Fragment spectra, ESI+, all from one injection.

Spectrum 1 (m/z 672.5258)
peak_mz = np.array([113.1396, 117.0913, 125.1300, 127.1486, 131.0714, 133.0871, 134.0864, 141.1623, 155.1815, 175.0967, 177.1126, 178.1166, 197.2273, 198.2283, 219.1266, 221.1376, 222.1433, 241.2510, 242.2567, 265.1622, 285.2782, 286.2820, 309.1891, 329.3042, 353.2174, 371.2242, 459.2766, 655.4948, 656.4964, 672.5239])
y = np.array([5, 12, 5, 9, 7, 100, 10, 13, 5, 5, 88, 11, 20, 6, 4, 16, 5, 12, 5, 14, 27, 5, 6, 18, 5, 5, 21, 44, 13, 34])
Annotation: Tentatively CCCCCCCCCCCCCCOCCOCCOCCOCCOCCOCCOCCOCCOCCOCCO or a related isomer (C34H70O11, [M+NH4]+). Estimated probability 0.52. Elutes at 9.5 min.
Peak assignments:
  672.5239 C34H74NO11+ (precursor)
  655.4948 C34H71O11+ loss of NH3
  459.2766 C20H43O11+
  371.2242 C16H35O9+
  353.2174 C16H33O8+
  329.3042 C20H41O3+
  309.1891 C14H29O7+
  285.2782 C18H37O2+
  265.1622 C12H25O6+
  241.2510 C16H33O+
  221.1376 C10H21O5+
  197.2273 C14H29+
  177.1126 C8H17O4+
  175.0967 C8H15O4+
  141.1623 C10H21+
  133.0871 C6H13O3+
  131.0714 C6H11O3+
  127.1486 C9H19+
  117.0913 C6H13O2+
Chance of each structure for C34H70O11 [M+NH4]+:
  CCCCCCCCCCCCCCOCCOCCOCCOCCOCCOCCOCCOCCOCCOCCO (52%)
  something else (48%)

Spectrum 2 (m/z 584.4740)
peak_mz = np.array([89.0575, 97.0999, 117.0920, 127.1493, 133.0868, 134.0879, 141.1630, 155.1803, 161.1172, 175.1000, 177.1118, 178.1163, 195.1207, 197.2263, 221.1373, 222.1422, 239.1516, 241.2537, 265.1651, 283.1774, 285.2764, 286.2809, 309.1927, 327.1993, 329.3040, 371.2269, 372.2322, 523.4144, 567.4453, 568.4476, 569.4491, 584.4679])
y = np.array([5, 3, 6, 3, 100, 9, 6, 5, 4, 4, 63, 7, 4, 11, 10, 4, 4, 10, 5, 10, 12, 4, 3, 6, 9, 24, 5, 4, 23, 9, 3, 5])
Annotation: Tentatively CCCCCCCCCCCCCCOCCOCCOCCOCCOCCOCCOCCOCCO or a related isomer (C30H62O9, [M+NH4]+). Estimated probability 0.52. Elutes at 9.6 min.
Peak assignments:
  584.4679 C30H66NO9+ (precursor)
  567.4453 C30H63O9+ loss of NH3
  371.2269 C16H35O9+
  327.1993 C14H31O8+
  285.2764 C18H37O2+
  265.1651 C12H25O6+
  241.2537 C16H33O+
  221.1373 C10H21O5+
  197.2263 C14H29+
  177.1118 C8H17O4+
  155.1803 C11H23+
  141.1630 C10H21+
  133.0868 C6H13O3+
  117.0920 C6H13O2+
Chance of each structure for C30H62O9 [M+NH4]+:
  CCCCCCCCCCCCCCOCCOCCOCCOCCOCCOCCOCCOCCO (52%)
  something else (48%)

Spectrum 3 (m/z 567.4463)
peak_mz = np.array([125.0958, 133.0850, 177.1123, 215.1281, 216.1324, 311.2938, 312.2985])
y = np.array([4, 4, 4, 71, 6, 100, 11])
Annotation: C30H63O9+; most likely C30H62O9 as [M+H]+. No structure assigned. A better scan would help confirm this. Estimated probability 0.84. Elutes at 9.6 min.
Peak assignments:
  311.2938 C20H39O2+
  215.1281 C11H19O4+
  133.0850 C6H13O3+
Chance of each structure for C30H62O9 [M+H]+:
  CCCCCCCCCCCCCCOCCOCCOCCOCCOCCOCCOCCOCCO (39%)
  something else (61%)

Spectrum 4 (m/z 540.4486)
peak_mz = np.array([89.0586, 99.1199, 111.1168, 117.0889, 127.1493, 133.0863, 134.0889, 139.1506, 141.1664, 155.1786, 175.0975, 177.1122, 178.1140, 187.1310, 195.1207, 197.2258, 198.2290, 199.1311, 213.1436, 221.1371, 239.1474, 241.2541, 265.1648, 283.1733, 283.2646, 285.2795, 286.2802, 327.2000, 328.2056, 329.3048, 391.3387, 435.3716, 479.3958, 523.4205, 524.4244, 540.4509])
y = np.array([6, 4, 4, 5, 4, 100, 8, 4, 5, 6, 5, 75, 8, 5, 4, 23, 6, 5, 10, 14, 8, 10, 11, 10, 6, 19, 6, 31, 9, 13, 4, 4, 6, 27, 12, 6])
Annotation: C28H62NO8+; most likely C28H58O8 as [M+NH4]+. No structure assigned. Likely class: Organooxygen compounds. A better scan would help confirm this. Estimated probability 0.83. Elutes at 9.6 min.
Peak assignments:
  540.4509 C28H62NO8+ (precursor)
  523.4205 C28H59O8+ loss of NH3
  479.3958 C26H55O7+ loss of C2H7NO
  327.2000 C14H31O8+
  285.2795 C18H37O2+
  283.2646 C18H35O2+
  283.1733 C12H27O7+
  265.1648 C12H25O6+
  241.2541 C16H33O+
  239.1474 C10H23O6+
  199.1311 C11H19O3+
  197.2258 C14H29+
  187.1310 C10H19O3+
  175.0975 C8H15O4+
  155.1786 C11H23+
Chance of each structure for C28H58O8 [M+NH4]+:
  CCCCCCCCCCCCCCOCCOCCOCCOCCOCCOCCOCCO (36%)
  something else (64%)

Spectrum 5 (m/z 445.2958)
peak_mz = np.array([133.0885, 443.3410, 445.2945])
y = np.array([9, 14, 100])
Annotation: Tentative composition C27H41O5+. This ion alone may not settle the call. Elutes at 9.8 min.

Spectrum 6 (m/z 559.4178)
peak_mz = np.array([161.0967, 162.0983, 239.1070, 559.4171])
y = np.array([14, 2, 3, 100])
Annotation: Tentative composition C29H60NaO8+. Likely class: Organooxygen compounds. A better scan would help confirm this. Estimated probability 0.72. Elutes at 9.9 min.
Peak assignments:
  559.4171 C29H60NaO8+ (precursor)
  161.0967 C11H13O+
Chance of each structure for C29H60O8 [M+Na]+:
  CCCCCCCCCCCCCOCCOCCOCCOCCOCCOCCOCCOCC (23%)
  CCCCCCCCCCCCCCCOCCOCCOCCOCCOCCOCCOCCO (9%)
  something else (68%)

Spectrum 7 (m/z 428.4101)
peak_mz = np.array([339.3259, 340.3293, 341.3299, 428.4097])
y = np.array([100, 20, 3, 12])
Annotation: C26H54NO3+; most likely C26H54NO3 as [M]+. No structure assigned. Estimated probability 0.81. Elutes at 9.9 min.
Peak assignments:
  428.4097 C26H54NO3+ (precursor)
  339.3259 C22H43O2+ loss of C4H11NO
Chance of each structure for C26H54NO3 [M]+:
  CCCCCCCCCCCCCCCCCCCC(=O)OCC[N+](C)(C)CCO (in silico) (17%)
  something else (83%)

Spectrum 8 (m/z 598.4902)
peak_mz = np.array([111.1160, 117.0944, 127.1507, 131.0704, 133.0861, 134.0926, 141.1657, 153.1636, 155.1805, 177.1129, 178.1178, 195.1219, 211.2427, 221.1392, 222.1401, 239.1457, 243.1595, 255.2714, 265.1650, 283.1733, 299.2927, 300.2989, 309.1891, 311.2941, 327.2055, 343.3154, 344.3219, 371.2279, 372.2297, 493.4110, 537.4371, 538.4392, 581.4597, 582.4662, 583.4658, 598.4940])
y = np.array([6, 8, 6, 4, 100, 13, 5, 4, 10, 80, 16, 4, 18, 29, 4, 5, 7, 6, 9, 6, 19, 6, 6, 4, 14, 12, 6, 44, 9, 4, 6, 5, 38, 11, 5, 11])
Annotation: Tentatively CCCCCCCCCCCCCCCOCCOCCOCCOCCOCCOCCOCCOCCO or a related isomer (C31H64O9, [M+NH4]+). Estimated probability 0.51. Elutes at 10.0 min.
Peak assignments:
  598.4940 C31H68NO9+ (precursor)
  581.4597 C31H65O9+ loss of NH3
  537.4371 C29H61O8+ loss of C2H7NO
  371.2279 C16H35O9+
  309.1891 C14H29O7+
  299.2927 C19H39O2+
  283.1733 C12H27O7+
  265.1650 C12H25O6+
  243.1595 C13H23O4+
  239.1457 C17H19O+
  211.2427 C15H31+
  155.1805 C11H23+
  131.0704 C6H11O3+
  111.1160 C8H15+
Chance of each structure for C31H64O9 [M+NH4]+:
  CCCCCCCCCCCCCCCOCCOCCOCCOCCOCCOCCOCCOCCO (41%)
  something else (59%)

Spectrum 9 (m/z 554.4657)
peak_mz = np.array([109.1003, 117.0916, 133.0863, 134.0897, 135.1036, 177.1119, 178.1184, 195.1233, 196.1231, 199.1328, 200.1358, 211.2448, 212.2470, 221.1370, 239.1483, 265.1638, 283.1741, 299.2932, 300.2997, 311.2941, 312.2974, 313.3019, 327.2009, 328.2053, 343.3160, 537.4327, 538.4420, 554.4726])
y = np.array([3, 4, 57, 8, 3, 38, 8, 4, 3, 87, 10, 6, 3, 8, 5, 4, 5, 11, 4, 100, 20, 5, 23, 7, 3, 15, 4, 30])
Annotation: C29H64NO8+; most likely C29H60O8 as [M+NH4]+. No structure assigned. A better scan would help confirm this. Estimated probability 0.93. Elutes at 10.1 min.
Peak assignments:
  537.4327 C29H61O8+ loss of NH3
  327.2009 C14H31O8+
  299.2932 C19H39O2+
  283.1741 C12H27O7+
  239.1483 C10H23O6+
  199.1328 C11H19O3+
  195.1233 C8H19O5+
Chance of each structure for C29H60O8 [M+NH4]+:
  CCCCCCCCCCCCCCCOCCOCCOCCOCCOCCOCCOCCO (49%)
  something else (51%)

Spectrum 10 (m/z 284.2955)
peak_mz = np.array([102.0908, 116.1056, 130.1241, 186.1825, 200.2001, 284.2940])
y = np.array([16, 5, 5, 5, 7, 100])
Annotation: Tentatively Dodecanamide, N-hexyl-, CCCCCCCCCCCC(=O)NCCCCCC or a related isomer (C18H37NO, [M+H]+). Likely class: Fatty Acyls. Estimated probability 0.56. Elutes at 10.4 min.
Peak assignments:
  284.2940 C18H38NO+ (precursor)
  200.2001 C12H26NO+ loss of C6H12
  130.1241 C7H16NO+
  116.1056 C6H14NO+
  102.0908 C5H12NO+
Chance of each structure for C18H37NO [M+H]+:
  Dodecanamide, N-hexyl-, CCCCCCCCCCCC(=O)NCCCCCC (56%)
  N-tridecylpentanamide, CCCCCCCCCCCCCNC(=O)CCCC (13%)
  N-ethylpalmitamide, CCCCCCCCCCCCCCCC(=O)NCC (5%)
  something else (26%)

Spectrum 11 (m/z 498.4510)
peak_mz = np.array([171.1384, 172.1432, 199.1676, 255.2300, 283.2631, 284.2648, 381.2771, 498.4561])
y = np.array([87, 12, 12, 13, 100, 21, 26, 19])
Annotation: Candidate ion formulas, none certain: C30H60NO4+, score 0.68. Assuming C30H60NO4+: main product ions: 283.2631 C18H35O2+, 255.2300 C16H31O2+, 199.1676 C12H23O2+, 171.1384 C10H19O2+. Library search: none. Elutes at 10.4 min.

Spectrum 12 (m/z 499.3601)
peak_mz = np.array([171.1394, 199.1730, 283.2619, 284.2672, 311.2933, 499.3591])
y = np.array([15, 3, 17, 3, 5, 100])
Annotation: C26H52NaO7+; most likely C26H52O7 as [M+Na]+. No structure assigned. Estimated probability 0.78. Elutes at 10.4 min.
Peak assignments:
  499.3591 C26H52NaO7+ (precursor)
  311.2933 C20H39O2+
  283.2619 C18H35O2+
  171.1394 C10H19O2+
Chance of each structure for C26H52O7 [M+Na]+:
  CCCCCCCCCCCCCCCC(=O)OCCOCCOCCOCCOCCO (46%)
  CCCCCCCCOCCOCCOCCOCCOCCOC(=O)CCCCCCC (7%)
  something else (47%)

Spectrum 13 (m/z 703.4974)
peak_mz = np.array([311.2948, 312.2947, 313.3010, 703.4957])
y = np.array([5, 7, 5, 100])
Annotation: Tentative composition C36H72NaO11+. Elutes at 10.8 min.

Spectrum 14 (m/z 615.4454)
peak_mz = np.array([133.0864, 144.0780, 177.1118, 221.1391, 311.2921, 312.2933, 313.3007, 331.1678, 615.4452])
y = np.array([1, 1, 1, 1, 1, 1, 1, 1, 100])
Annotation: Tentatively CCCCCCCCCCCCCCCCCC(=O)OCCOCCOCCOCCOCCOCCOCCO or a related isomer (C32H64O9, [M+Na]+). This ion alone may not settle the call. Estimated probability 0.51. Elutes at 10.8 min.
Peak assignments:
  615.4452 C32H64NaO9+ (precursor)
  311.2921 C20H39O2+

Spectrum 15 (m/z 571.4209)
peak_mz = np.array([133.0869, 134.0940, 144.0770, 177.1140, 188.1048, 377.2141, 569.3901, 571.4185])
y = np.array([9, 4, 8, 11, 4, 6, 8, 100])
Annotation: Tentative composition C30H60NaO8+. This ion alone may not settle the call. Estimated probability 0.52. Elutes at 10.9 min.

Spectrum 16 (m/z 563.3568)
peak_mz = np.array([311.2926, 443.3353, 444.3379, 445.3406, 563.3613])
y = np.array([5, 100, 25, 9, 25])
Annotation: Tentative composition C30H52NaO8+. Estimated probability 0.63. Elutes at 11.0 min.
Peak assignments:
  563.3613 C30H52NaO8+ (precursor)
  311.2926 C20H39O2+
Chance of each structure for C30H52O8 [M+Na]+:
  CCCCCCCCCCCCCOCCOCCOCCOCCOCCOC(=O)c1ccccc1O (in silico) (14%)
  something else (86%)

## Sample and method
Study organism: Homo sapiens
Acquired on: maXis
Preparation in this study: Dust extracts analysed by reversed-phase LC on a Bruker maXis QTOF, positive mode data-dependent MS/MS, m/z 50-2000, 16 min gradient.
Material: child mattress dust
Health: no asthma
Data set: Mattress Dust
